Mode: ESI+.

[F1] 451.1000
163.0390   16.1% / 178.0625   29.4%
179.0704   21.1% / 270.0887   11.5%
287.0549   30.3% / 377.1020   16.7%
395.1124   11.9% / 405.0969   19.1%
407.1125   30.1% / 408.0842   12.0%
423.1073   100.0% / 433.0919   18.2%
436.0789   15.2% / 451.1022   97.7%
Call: Neutral losses: H2O to 433.0919, CO to 423.1073, CO2 to 407.1125, CH2O2 to 405.0969. Ranked ion formulas (unconfirmed): C17H24O12P+ (score 0.47, explains 96%); C22H20NaO9+ (score 0.40, explains 96%). It comes off at 36.0 min.

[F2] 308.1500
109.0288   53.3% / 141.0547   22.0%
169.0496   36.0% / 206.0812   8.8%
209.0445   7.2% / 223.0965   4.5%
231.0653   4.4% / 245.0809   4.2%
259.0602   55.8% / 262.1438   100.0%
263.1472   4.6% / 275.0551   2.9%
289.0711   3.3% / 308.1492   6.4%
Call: Ion formula probably C16H22NO5+. Confidence 0.85. It comes off at 35.6 min.
Peak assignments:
  109.0288 C6H5O2+ (loss of C10H17NO3)
  141.0547 C7H9O3+ (loss of C9H13NO2)
  169.0496 C8H9O4+ (loss of C8H13NO)
  206.0812 C11H12NO3+ (loss of C5H10O2)
  209.0445 C10H9O5+ (loss of C6H13N)
  223.0965 C12H15O4+ (loss of C4H7NO)
  231.0653 C13H11O4+ (loss of C3H11NO)
  245.0809 C14H13O4+ (loss of C2H9NO)
  262.1438 C15H20NO3+ (loss of CH2O2)
  308.1492 C16H22NO5+ (precursor)

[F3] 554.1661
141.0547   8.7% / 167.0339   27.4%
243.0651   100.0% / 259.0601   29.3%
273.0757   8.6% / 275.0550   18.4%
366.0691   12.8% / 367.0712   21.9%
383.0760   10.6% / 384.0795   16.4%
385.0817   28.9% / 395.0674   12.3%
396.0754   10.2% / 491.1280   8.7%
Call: Ranked ion formulas (unconfirmed): C20H32N3O13S+ (score 0.11, explains 96%). It comes off at 35.2 min.

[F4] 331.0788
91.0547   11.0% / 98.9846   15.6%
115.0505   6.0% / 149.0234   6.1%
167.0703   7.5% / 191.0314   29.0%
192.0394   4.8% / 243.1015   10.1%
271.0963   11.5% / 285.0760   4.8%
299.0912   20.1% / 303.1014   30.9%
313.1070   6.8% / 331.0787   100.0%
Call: C15H16NaO7+; most likely C15H16O7 as [M+Na]+. No structure assigned. It comes off at 35.8 min.

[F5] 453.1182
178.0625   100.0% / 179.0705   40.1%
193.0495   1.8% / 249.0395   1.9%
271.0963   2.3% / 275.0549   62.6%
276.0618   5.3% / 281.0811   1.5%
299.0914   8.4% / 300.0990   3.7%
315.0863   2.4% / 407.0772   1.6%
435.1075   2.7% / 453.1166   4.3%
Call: C24H21O9+; most likely C24H20O9 as [M+H]+. No structure assigned. Confidence 0.89. It comes off at 36.0 min.
Peak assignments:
  178.0625 C10H10O3+•
  179.0705 C10H11O3+
  275.0549 C14H11O6+ (loss of C10H10O3)
  299.0914 C17H15O5+ (loss of C7H6O4)
  453.1166 C24H21O9+ (precursor)

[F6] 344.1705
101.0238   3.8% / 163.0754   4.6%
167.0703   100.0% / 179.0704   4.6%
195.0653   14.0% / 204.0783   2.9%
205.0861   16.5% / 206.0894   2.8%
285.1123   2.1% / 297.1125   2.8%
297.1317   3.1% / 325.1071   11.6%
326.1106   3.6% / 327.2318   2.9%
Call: Ion formula probably C16H26NO7+. Confidence 0.67. It comes off at 35.9 min.
Peak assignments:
  163.0754 C10H11O2+ (loss of C6H15NO5)
  167.0703 C9H11O3+ (loss of C7H15NO4)
  179.0704 C10H11O3+ (loss of C6H15NO4)
  195.0653 C10H11O4+ (loss of C6H15NO3)

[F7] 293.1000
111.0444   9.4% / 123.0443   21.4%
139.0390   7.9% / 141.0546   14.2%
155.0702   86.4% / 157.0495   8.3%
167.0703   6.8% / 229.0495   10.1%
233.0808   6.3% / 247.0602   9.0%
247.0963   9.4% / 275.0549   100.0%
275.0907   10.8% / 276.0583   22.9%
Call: Neutral losses: H2O to 275.0907. Low-mass fragments fit 123.0443 C7H7O2+, 111.0444 C6H7O2+. It comes off at 35.1 min.

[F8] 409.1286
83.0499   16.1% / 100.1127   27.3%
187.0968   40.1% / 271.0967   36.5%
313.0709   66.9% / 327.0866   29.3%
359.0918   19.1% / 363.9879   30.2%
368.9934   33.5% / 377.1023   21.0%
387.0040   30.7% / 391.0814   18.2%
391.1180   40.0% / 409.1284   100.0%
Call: C23H21O7+; most likely C23H20O7 as [M+H]+. No structure assigned. Confidence 0.81. It comes off at 35.4 min.
Peak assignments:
  83.0499 C5H7O+
  271.0967 C16H15O4+ (loss of C7H6O3)
  313.0709 C17H13O6+ (loss of C6H8O)
  327.0866 C18H15O6+ (loss of C5H6O)
  359.0918 C22H15O5+ (loss of CH6O2)
  377.1023 C22H17O6+ (loss of CH4O)
  391.1180 C23H19O6+ (loss of H2O)
  409.1284 C23H21O7+ (precursor)

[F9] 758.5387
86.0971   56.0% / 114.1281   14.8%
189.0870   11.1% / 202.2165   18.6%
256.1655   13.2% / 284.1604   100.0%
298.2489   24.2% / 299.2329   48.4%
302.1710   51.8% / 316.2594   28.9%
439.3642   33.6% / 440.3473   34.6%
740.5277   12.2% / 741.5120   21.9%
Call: [M+H]+ of C37H71N7O9; a weak lead is Aspercryptin A1, CCCCCCCCCCC(CO)NC(=O)C(CC(N)=O)NC(=O)C(CCCCCC)NC(=O)C(NC(=O)C(NC(=O)C(N)CO)C(C)O)C(C)CC or something close to it. Likely class: Carboxylic acids and derivatives. Confidence 0.51. It comes off at 36.0 min.
Possible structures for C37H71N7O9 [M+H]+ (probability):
  Aspercryptin A1, CCCCCCCCCCC(CO)NC(=O)C(CC(N)=O)NC(=O)C(CCCCCC)NC(=O)C(NC(=O)C(NC(=O)C(N)CO)C(C)O)C(C)CC, p=41%
  none of these, p=59%
Peak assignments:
  86.0971 C5H12N+
  114.1281 C7H16N+
  189.0870 C7H13N2O4+
  202.2165 C12H28NO+
  256.1655 C12H22N3O3+
  284.1604 C13H22N3O4+
  298.2489 C16H32N3O2+
  299.2329 C16H31N2O3+
  316.2594 C16H34N3O3+
  440.3473 C19H46N5O6+
  740.5277 C37H70N7O8+ (loss of H2O)
  741.5120 C37H69N6O9+ (loss of NH3)

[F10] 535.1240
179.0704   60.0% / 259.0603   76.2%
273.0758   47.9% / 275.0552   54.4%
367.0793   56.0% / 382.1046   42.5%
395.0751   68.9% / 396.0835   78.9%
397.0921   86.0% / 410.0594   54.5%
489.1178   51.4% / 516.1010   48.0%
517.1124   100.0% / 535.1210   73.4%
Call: No confident match or formula. It comes off at 35.4 min.

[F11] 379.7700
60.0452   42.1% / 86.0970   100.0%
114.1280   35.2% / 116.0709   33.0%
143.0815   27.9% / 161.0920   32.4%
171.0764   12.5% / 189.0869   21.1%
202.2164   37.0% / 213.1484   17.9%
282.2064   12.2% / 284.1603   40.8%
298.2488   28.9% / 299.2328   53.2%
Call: Low-mass fragments fit 171.0764 C7H11N2O3+, 161.0920 C6H13N2O3+, 143.0815 C6H11N2O2+, 116.0709 C5H10NO2+, 114.1280 C7H16N+, 86.0970 C5H12N+, 60.0452 C2H6NO+. Often a marker: 86.0970 (leucine or isoleucine immonium); isomers are possible. It comes off at 36.0 min.

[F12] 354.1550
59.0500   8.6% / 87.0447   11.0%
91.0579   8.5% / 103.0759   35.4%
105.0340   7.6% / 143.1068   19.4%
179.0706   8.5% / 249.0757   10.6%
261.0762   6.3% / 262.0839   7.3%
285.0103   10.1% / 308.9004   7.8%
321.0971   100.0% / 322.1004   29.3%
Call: C17H24NO7+; most likely C17H20O7 as [M+NH4]+. No structure assigned. Much of the strong signal is not assigned to this ion. It comes off at 35.4 min.

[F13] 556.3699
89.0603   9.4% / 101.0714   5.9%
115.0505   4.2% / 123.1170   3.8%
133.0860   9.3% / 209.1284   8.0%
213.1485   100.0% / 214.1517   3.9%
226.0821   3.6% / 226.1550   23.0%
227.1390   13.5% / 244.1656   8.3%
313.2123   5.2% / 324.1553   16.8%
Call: C27H50N5O7+; most likely C27H49N5O7 as [M+H]+. No structure assigned. Likely class: Carboxylic acids and derivatives. Confidence 0.75. It comes off at 35.9 min.
Possible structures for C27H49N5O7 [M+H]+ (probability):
  CCCCCCCCCC(O)CC(=O)NC(CC(N)=O)C(=O)NC(CCC(N)=O)C(=O)NC(C=O)CC(C)C, p=44%
  CCCCCCCCCCC(O)C(=O)NC(CC(N)=O)C(=O)NC(CCC(N)=O)C(=O)NC(C=O)CC(C)C, p=8%
  CC(C)CC(C=O)NC(=O)C(CCC(N)=O)NC(=O)C(CC(N)=O)NC(=O)CCCCCCCCCCCO, p=6%
  none of these, p=42%
Peak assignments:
  101.0714 C4H9N2O+
  115.0505 C4H7N2O2+
  209.1284 C11H17N2O2+
  213.1485 C12H21O3+
  226.1550 C11H20N3O2+
  227.1390 C11H19N2O3+
  244.1656 C11H22N3O3+
  313.2123 C16H29N2O4+
  324.1553 C15H22N3O5+

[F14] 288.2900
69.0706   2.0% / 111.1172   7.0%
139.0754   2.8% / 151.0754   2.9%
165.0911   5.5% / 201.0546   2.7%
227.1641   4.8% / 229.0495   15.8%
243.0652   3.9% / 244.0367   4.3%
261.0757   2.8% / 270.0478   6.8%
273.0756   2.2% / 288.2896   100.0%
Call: C17H38NO2+; most likely C17H34O2 as [M+NH4]+. No structure assigned. It comes off at 35.6 min.

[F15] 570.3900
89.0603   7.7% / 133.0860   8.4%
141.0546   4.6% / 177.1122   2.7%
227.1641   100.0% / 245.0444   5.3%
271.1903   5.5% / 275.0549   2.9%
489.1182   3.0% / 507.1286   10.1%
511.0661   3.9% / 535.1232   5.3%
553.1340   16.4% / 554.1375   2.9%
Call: Low-mass fragments fit 89.0603 C4H9O2+. Ranked ion formulas (unconfirmed): C33H52N3O5+ (score 0.13, explains 58%). It comes off at 36.2 min.

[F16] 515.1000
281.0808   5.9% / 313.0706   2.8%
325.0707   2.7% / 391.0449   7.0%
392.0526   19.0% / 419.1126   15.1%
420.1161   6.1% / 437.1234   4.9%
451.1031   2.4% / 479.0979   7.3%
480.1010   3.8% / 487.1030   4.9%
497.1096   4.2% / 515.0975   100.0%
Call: Ion formula probably C28H19O10+. Possibly formed in the source. It comes off at 35.7 min.

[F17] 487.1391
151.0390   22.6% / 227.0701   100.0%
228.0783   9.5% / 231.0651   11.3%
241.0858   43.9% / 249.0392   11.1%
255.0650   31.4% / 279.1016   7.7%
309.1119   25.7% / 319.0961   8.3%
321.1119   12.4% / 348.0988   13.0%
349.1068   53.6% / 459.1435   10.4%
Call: Ion formula probably C28H23O8+. Confidence 0.61. It comes off at 35.8 min.
Peak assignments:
  151.0390 C8H7O3+
  227.0701 C14H11O3+
  231.0651 C13H11O4+
  241.0858 C15H13O3+
  249.0392 C12H9O6+
  255.0650 C15H11O4+
  279.1016 C18H15O3+
  309.1119 C19H17O4+ (loss of C9H6O4)
  319.0961 C20H15O4+ (loss of C8H8O4)
  321.1119 C20H17O4+ (loss of C8H6O4)
  348.0988 C21H16O5+•
  349.1068 C21H17O5+ (loss of C7H6O3)
  459.1435 C27H23O7+ (loss of CO)

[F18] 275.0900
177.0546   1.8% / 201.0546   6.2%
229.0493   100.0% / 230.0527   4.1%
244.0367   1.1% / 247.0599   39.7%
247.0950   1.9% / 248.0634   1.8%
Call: Ion formula probably C15H15O5+. Possibly formed in the source. Confidence 0.79. It comes off at 35.2 min.
Peak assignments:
  201.0546 C12H9O3+ (loss of C3H6O2)
  229.0493 C13H9O4+ (loss of C2H6O)
  247.0599 C13H11O5+ (loss of C2H4)

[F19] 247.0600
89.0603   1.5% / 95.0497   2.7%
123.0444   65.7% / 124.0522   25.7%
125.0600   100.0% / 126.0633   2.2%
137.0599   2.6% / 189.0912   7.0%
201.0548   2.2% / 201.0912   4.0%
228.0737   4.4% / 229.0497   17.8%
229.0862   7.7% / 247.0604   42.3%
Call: C13H11O5+; most likely C13H10O5 as [M+H]+. No structure assigned. Confidence 0.85. It comes off at 35.4 min.
Peak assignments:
  123.0444 C7H7O2+ (loss of C6H4O3)
  124.0522 C7H8O2+•
  229.0497 C13H9O4+ (loss of H2O)
  247.0604 C13H11O5+ (precursor)

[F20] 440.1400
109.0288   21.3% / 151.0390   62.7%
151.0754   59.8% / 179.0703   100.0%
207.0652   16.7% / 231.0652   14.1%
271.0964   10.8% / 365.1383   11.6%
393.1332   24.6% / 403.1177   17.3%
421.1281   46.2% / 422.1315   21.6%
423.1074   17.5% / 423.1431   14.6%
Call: Ion formula probably C24H23O8+. What was isolated is the M+1 isotope of that ion. Confidence 0.64. It comes off at 35.1 min.

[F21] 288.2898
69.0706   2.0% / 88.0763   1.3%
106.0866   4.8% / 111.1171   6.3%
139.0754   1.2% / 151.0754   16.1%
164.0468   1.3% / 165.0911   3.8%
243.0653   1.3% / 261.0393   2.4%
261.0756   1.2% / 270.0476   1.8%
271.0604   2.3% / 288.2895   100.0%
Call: Composition C17H38NO2+; not identified further. It comes off at 35.1 min.

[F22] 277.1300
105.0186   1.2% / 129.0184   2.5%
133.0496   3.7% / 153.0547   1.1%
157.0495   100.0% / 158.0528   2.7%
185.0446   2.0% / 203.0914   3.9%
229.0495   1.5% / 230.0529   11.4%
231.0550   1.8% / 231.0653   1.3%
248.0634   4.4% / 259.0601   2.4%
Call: [M+H]+ of C12H20O7; a weak lead is Triethyl citrate, CCOC(=O)CC(O)(CC(=O)OCC)C(=O)OCC or something close to it. Confidence 0.65. It comes off at 35.9 min.
Possible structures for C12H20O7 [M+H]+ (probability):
  Triethyl citrate, CCOC(=O)CC(O)(CC(=O)OCC)C(=O)OCC, p=42%
  none of these, p=58%
Peak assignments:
  157.0495 C7H9O4+ (loss of C5H12O3)

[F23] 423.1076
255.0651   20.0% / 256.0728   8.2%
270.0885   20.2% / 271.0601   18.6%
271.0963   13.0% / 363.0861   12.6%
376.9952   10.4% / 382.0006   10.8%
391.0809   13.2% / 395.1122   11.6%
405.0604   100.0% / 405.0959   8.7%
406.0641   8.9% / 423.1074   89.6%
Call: Composition C23H19O8+; not identified further. It comes off at 35.8 min.

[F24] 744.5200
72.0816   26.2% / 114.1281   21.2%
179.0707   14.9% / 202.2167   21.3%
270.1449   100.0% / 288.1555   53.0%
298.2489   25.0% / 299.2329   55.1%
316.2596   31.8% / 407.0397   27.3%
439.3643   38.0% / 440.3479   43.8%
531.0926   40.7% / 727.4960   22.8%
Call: C36H70N7O9+; most likely C36H69N7O9 as [M+H]+. No structure assigned. Confidence 0.90. It comes off at 35.5 min.
Peak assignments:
  72.0816 C4H10N+
  114.1281 C7H16N+
  179.0707 C10H11O3+
  202.2167 C12H28NO+
  270.1449 C12H20N3O4+
  288.1555 C12H22N3O5+
  298.2489 C16H32N3O2+
  299.2329 C16H31N2O3+
  316.2596 C16H34N3O3+
  727.4960 C36H67N6O9+ (loss of NH3)

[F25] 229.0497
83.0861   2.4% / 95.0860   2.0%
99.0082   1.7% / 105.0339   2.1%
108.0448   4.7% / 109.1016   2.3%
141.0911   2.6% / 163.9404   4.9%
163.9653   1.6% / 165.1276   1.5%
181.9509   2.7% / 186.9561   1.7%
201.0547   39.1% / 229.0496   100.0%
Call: Ion formula probably C13H9O4+. Confidence 0.78. It comes off at 35.2 min.
Peak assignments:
  99.0082 C4H3O3+ (loss of C9H6O)
  105.0339 C7H5O+ (loss of C6H4O3)
  201.0547 C12H9O3+ (loss of CO)
  229.0496 C13H9O4+ (precursor)

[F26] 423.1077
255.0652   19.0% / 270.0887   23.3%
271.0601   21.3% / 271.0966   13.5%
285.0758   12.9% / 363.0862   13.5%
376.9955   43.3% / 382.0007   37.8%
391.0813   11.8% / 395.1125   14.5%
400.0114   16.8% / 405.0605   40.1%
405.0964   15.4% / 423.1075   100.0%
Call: Composition C23H19O8+; not identified further. Confidence 0.95. It comes off at 35.2 min.
Peak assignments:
  255.0652 C15H11O4+ (loss of C8H8O4)
  270.0887 C16H14O4+•
  271.0601 C15H11O5+ (loss of C8H8O3)
  271.0966 C16H15O4+ (loss of C7H4O4)
  285.0758 C16H13O5+ (loss of C7H6O3)
  363.0862 C21H15O6+ (loss of C2H4O2)
  391.0813 C22H15O7+ (loss of CH4O)
  395.1125 C22H19O7+ (loss of CO)
  405.0964 C23H17O7+ (loss of H2O)
  423.1075 C23H19O8+ (precursor)

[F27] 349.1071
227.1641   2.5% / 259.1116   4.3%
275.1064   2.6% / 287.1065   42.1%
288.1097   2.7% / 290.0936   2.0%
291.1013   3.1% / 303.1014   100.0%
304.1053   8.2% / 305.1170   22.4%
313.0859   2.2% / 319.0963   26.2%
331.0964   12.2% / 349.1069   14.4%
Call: C21H17O5+; most likely C21H16O5 as [M+H]+. No structure assigned. Confidence 0.86. It comes off at 35.8 min.
Peak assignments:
  259.1116 C19H15O+ (loss of C2H2O4)
  287.1065 C20H15O2+ (loss of CH2O3)
  303.1014 C20H15O3+ (loss of CH2O2)
  305.1170 C20H17O3+ (loss of CO2)
  319.0963 C20H15O4+ (loss of CH2O)
  331.0964 C21H15O4+ (loss of H2O)
  349.1069 C21H17O5+ (precursor)

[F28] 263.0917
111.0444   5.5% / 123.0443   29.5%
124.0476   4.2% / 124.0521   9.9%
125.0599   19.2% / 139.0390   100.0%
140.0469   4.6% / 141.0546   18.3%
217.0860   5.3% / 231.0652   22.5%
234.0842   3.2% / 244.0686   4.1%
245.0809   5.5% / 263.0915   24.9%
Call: [M+H]+ of C14H14O5; a weak lead is violaceol-II, Cc1cc(O)c(Oc2cc(C)cc(O)c2O)c(O)c1 or something close to it. Likely class: Benzene and substituted derivatives. Confidence 0.68. It comes off at 35.5 min.
Possible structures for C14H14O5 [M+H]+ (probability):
  violaceol i, Cc1cc(O)c(O)c(Oc2cc(C)cc(O)c2O)c1, p=22%
  violaceol-II, Cc1cc(O)c(Oc2cc(C)cc(O)c2O)c(O)c1, p=17%
  3-(2,3-dihydroxy-6-methylphenoxy)-4-methylbenzene-1,2-diol, Cc1ccc(O)c(O)c1Oc1c(C)ccc(O)c1O, p=5%
  3-(2,3-dihydroxy-4-methylphenoxy)-6-methylbenzene-1,2-diol, Cc1ccc(Oc2ccc(C)c(O)c2O)c(O)c1O, p=3%
  none of these, p=53%
Peak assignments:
  111.0444 C6H7O2+ (loss of C8H8O3)
  123.0443 C7H7O2+ (loss of C7H8O3)
  125.0599 C7H9O2+ (loss of C7H6O3)
  139.0390 C7H7O3+ (loss of C7H8O2)
  141.0546 C7H9O3+ (loss of C7H6O2)
  217.0860 C13H13O3+ (loss of CH2O2)
  231.0652 C13H11O4+ (loss of CH4O)
  245.0809 C14H13O4+ (loss of H2O)
  263.0915 C14H15O5+ (precursor)

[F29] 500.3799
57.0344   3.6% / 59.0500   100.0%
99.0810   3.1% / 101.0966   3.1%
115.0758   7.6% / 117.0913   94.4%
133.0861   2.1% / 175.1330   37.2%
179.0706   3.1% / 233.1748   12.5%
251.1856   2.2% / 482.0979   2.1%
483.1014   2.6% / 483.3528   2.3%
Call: Likely PPG (8), CC(O)COC(C)COC(C)COC(C)COC(C)COC(C)COC(C)COC(C)CO (C24H50O9, [M+NH4]+). Likely class: Organooxygen compounds. Confidence 0.71. It comes off at 35.7 min.
Possible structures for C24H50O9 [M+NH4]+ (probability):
  PPG (8), CC(O)COC(C)COC(C)COC(C)COC(C)COC(C)COC(C)COC(C)CO, p=71%
  CC(O)COC(C)COC(C)COC(C)COCC(C)OCC(C)OCC(C)OCC(C)O, p=6%
  none of these, p=23%
Peak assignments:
  59.0500 C3H7O+
  115.0758 C6H11O2+
  117.0913 C6H13O2+
  175.1330 C9H19O3+
  233.1748 C12H25O4+

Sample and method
Organism or sample type: Aspergillus nidulans
MS platform: Q Exactive
Preparation in this study: Organic solvent extracts of fungal cultures analysed by LC-MS/MS on a Q Exactive.
Genotype: rpdA knockdown
Extract: organic solvent extract
Strain: FGSC A4
Study: Effect of HDAC inhibition on metabolome of Aspergillus nidulans and discovery of many aspercryptins
